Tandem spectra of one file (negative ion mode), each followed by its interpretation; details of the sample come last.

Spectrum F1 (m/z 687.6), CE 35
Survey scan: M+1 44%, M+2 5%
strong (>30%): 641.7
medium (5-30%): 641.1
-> Reads as inorganic or metal-containing ion. A better scan would help confirm this. Eluted at 3199 s.

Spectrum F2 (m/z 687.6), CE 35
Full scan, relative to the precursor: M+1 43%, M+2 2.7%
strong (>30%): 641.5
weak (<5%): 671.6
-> Reads as inorganic or metal-containing ion. A better scan would help confirm this. Eluted at 3215 s.

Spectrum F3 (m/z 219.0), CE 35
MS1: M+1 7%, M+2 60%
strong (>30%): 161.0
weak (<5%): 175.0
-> Best ion formula, uncertain: C8H5Cl2O3-. A better scan would help confirm this. Eluted at 3204 s.

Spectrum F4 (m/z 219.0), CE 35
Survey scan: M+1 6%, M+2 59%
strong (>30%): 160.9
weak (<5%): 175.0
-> Best ion formula, uncertain: C8H5Cl2O3-. A better scan would help confirm this. Eluted at 3209 s.

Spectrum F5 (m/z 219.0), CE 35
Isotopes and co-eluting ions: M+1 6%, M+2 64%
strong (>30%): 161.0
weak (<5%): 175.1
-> The ion is C8H5Cl2O3-. A better scan would help confirm this. Eluted at 3215 s.

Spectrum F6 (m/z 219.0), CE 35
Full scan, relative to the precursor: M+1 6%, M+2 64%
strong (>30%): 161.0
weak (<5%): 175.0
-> Best ion formula, uncertain: C8H5Cl2O3-. Eluted at 3195 s.

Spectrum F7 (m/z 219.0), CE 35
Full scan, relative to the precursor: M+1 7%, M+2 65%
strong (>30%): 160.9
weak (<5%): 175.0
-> Best ion formula, uncertain: C8H5Cl2O3-. A better scan would help confirm this. Eluted at 3207 s.

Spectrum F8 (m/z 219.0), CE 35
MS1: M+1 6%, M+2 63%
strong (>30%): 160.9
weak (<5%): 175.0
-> Best ion formula, uncertain: C8H5Cl2O3-. A better scan would help confirm this. Eluted at 3213 s.

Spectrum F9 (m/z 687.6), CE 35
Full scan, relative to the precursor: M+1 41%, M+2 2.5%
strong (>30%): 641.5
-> Reads as inorganic or metal-containing ion. A better scan would help confirm this. Eluted at 3206 s.

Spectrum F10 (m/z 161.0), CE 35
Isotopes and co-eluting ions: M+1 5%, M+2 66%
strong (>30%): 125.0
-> Best ion formula, uncertain: C6H3Cl2O-. Possibly formed in the source. Eluted at 3210 s.

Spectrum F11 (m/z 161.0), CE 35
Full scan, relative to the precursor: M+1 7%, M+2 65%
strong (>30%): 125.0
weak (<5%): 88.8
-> Best ion formula, uncertain: C6H3Cl2O-. Possibly formed in the source. Eluted at 3208 s.

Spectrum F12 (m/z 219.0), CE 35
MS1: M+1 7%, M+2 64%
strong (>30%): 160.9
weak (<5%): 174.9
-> The ion is C8H5Cl2O3-. A better scan would help confirm this. Eluted at 3200 s.

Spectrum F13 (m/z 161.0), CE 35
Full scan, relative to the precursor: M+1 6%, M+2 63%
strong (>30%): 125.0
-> Best ion formula, uncertain: C6H3Cl2O-. Possibly formed in the source. Eluted at 3193 s.

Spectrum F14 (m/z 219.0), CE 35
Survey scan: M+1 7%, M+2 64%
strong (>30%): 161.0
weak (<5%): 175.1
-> Best ion formula, uncertain: C8H5Cl2O3-. Eluted at 3198 s.

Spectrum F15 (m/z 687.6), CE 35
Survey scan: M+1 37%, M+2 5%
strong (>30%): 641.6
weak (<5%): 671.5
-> Reads as inorganic or metal-containing ion. A better scan would help confirm this. Eluted at 3201 s.

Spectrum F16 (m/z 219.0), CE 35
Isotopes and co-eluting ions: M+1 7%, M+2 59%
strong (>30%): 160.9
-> The ion is C8H5Cl2O3-. A better scan would help confirm this. Eluted at 3216 s.

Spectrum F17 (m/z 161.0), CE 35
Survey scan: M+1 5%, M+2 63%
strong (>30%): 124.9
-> The ion is C6H3Cl2O-. Possibly formed in the source. Eluted at 3203 s.

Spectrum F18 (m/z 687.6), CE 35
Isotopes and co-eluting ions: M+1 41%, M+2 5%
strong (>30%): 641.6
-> Reads as inorganic or metal-containing ion. A better scan would help confirm this. Eluted at 3205 s.

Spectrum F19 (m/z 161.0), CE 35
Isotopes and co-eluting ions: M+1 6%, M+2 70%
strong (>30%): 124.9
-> The ion is C6H3Cl2O-. Possibly formed in the source. Eluted at 3197 s.

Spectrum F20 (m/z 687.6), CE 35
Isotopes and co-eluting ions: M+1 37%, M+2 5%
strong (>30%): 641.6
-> Reads as inorganic or metal-containing ion. A better scan would help confirm this. Eluted at 3213 s.

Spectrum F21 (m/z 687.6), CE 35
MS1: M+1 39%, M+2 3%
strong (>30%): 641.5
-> Reads as inorganic or metal-containing ion. A better scan would help confirm this. Eluted at 3195 s.

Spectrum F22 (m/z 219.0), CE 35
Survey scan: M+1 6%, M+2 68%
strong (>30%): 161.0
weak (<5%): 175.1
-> The ion is C8H5Cl2O3-. Likely class: Benzene and substituted derivatives. A better scan would help confirm this. Eluted at 3197 s.

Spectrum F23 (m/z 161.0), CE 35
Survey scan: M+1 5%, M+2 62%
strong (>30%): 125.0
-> The ion is C6H3Cl2O-. Possibly formed in the source. Eluted at 3206 s.

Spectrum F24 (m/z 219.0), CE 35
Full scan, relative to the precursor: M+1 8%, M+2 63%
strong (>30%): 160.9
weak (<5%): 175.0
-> Best ion formula, uncertain: C8H5Cl2O3-. Eluted at 3206 s.

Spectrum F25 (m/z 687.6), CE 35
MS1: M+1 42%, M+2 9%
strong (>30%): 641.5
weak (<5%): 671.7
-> Reads as inorganic or metal-containing ion. A better scan would help confirm this. Eluted at 3194 s.

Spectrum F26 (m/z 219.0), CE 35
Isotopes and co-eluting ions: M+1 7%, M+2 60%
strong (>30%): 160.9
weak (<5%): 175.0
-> The ion is C8H5Cl2O3-. A better scan would help confirm this. Eluted at 3202 s.

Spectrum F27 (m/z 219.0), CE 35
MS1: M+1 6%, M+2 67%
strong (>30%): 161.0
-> The ion is C8H5Cl2O3-. Eluted at 3211 s.

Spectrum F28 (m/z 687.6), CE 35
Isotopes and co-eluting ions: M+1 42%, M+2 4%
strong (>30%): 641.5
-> Reads as inorganic or metal-containing ion. A better scan would help confirm this. Eluted at 3212 s.

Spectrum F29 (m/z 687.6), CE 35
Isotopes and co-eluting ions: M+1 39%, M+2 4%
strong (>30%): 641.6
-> Reads as inorganic or metal-containing ion. A better scan would help confirm this. Eluted at 3202 s.

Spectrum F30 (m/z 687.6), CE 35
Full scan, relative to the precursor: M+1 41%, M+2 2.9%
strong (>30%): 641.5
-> Reads as inorganic or metal-containing ion. A better scan would help confirm this. Eluted at 3210 s.

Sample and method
Listed for the study as a whole: Jatropha curcas, blank sample
Instrument: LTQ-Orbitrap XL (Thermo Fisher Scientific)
This injection: tissue: fruit; organism: Jatropha curcas; isolate: KDRI2022_SE15_JC0002; dev stage: stage 2
Study: Comparison of fruit metabolites among developmental stages of Jatropha curcas
Repository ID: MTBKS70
